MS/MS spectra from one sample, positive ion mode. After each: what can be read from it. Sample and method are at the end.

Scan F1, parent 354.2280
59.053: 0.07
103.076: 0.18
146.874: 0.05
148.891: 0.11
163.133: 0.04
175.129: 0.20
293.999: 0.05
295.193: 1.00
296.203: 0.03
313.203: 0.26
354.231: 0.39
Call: Fragments with one fitting formula: 103.076 C5H11O2+. RT = 2.3 min

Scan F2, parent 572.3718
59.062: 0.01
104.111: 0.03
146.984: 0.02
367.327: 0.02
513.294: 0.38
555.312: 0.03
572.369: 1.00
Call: Ion formula probably C28H56NNaO7P+. This scan alone may not settle the call. Confidence 0.64. RT = 2.6 min.
Assigned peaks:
m/z 146.984 C4H4O4P+
m/z 513.294 C25H47NaO7P+
m/z 572.369 C28H56NNaO7P+ (precursor)

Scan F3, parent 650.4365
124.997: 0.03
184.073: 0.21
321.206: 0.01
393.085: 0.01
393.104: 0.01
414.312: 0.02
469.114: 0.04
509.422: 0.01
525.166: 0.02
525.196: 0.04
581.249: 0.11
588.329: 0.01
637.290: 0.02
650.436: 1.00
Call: Likely the lipid PC 25:1;O (C33H64NO9P, [M+H]+). RT = 2.6 min

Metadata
Organism: Homo sapiens
Method: positive mode QTOF
Material: fasted plasma
Clinical group: bipolar disorder (type I)
Dataset: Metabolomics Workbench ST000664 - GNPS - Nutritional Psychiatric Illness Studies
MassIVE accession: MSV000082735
